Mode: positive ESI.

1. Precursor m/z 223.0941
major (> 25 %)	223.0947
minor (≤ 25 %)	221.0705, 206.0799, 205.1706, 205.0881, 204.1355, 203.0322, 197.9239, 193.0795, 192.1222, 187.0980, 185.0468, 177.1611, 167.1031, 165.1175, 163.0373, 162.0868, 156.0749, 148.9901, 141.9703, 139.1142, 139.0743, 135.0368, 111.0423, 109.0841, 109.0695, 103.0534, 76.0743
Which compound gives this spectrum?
Ion formula probably C10H16NaO4+. A better scan would help confirm this. Observed at 1.9 min.

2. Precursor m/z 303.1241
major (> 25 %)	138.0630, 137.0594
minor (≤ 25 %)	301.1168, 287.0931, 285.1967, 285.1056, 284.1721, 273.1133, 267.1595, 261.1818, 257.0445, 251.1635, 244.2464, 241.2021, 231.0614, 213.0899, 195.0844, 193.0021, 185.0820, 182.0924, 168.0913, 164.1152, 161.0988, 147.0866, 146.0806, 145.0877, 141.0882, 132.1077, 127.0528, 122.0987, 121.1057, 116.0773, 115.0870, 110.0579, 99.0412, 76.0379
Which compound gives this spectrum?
Ion formula probably C17H19O5+. Estimated probability 0.59. Observed at 1.9 min.
Peaks: 287.0931 = C16H15O5+ (loss of CH4); 273.1133 = C16H17O4+ (loss of CH2O); 213.0899 = C14H13O2+ (loss of C3H6O3); 185.0820 = C9H13O4+ (loss of C8H6O); 137.0594 = C8H9O2+ (loss of C9H10O3)

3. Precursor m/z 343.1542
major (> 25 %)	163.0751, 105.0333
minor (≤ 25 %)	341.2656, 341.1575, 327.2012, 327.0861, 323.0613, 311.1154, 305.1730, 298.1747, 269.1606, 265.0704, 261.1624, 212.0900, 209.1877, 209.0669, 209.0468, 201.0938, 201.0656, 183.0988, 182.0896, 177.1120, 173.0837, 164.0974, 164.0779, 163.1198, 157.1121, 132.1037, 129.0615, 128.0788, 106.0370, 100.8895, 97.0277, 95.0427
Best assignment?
Likely Di(propylene glycol) dibenzoate, CC(COCC(C)OC(=O)c1ccccc1)OC(=O)c1ccccc1 or a close isomer (C20H22O5, [M+H]+). Likely class: Benzene and substituted derivatives. Estimated probability 0.74. Observed at 2.0 min.
Peaks: 163.0751 = C10H11O2+ (loss of C10H12O3); 105.0333 = C7H5O+; 97.0277 = C5H5O2+
Ranked candidates for C20H22O5 [M+H]+: Di(propylene glycol) dibenzoate, CC(COCC(C)OC(=O)c1ccccc1)OC(=O)c1ccccc1, p=46%; 2-(2-benzoyloxypropoxy)propyl benzoate, CC(COC(=O)c1ccccc1)OCC(C)OC(=O)c1ccccc1, p=9%; 3-(3-benzoyloxypropoxy)propyl benzoate, O=C(OCCCOCCCOC(=O)c1ccccc1)c1ccccc1, p=6%; not listed, p=39%

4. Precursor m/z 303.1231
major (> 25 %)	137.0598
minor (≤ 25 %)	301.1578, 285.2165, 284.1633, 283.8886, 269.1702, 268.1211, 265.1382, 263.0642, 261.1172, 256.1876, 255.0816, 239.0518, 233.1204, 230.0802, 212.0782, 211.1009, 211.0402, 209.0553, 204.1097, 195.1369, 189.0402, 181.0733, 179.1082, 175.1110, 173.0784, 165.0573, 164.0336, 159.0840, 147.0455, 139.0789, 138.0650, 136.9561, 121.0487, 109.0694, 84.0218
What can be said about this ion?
Ion formula probably C17H19O5+. Estimated probability 0.88. Observed at 2.0 min.
Peaks: 175.1110 = C12H15O+ (loss of C5H4O4); 137.0598 = C8H9O2+ (loss of C9H10O3); 121.0487 = C4H9O4+ (loss of C13H10O)

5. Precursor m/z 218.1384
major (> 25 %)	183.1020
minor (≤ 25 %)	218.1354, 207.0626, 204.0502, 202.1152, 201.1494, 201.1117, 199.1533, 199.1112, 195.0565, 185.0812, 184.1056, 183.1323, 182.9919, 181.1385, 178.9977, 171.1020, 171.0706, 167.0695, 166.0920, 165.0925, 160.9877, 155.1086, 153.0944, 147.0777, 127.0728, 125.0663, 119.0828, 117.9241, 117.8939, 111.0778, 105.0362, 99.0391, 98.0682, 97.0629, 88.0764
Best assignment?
Composition C10H20NO4+; not identified further. Observed at 2.0 min.

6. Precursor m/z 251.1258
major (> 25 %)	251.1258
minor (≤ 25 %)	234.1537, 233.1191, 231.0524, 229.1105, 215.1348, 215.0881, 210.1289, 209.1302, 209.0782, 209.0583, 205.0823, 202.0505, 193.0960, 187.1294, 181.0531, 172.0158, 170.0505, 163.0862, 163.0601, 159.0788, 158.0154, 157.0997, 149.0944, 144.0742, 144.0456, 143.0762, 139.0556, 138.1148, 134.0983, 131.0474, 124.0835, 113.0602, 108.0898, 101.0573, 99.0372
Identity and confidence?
Ion formula probably C12H20NaO4+. A better scan would help confirm this. Observed at 2.3 min.

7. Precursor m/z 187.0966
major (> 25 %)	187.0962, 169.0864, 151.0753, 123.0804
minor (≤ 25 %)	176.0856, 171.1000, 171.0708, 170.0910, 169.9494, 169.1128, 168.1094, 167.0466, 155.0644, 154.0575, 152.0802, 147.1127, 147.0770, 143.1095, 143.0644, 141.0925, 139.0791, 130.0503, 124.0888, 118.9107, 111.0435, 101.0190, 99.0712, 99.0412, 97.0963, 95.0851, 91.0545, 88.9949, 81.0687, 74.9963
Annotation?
Likely formula C9H14O4 ([M+H]+, ion C9H15O4+). A better scan would help confirm this. Estimated probability 0.77. Observed at 2.3 min.
Peaks: 187.0962 = C9H15O4+ precursor; 169.0864 = C9H13O3+ (loss of H2O); 151.0753 = C9H11O2+ (loss of 2 H2O); 123.0804 = C8H11O+ (loss of CH2O2 + H2O); 111.0435 = C6H7O2+ (loss of C3H8O2); 95.0851 = C7H11+ (loss of C2H4O4); 91.0545 = C7H7+ (loss of C2H8O4)
Ranked candidates for C9H14O4 [M+H]+: dihydroaspyrone, CC(O)CC1=CC(O)C(C)OC1=O, p=16%; Jioglutolide, CC1(O)CC(O)C2CC(=O)OCC21, p=3%; 2-(1-hydroxyethyl)-4-(2-hydroxypropyl)-2H-furan-5-one, CC(O)CC1=CC(C(C)O)OC1=O, p=3%; not listed, p=78%

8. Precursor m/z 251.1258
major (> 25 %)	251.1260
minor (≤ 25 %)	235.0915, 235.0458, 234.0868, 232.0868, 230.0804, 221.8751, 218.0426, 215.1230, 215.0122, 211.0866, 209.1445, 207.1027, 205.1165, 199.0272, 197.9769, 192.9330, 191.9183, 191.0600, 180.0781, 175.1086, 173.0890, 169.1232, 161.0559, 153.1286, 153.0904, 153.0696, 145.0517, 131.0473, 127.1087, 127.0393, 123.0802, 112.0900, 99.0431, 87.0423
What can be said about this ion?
Composition C12H20NaO4+; not identified further. This ion alone may not settle the call. Observed at 2.4 min.

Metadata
Species: Homo sapiens
MS platform: maXis
Preparation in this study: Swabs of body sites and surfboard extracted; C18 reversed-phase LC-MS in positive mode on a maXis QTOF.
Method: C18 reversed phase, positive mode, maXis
Material: skin swab: Mouth
Title: Surferbiome Ireland
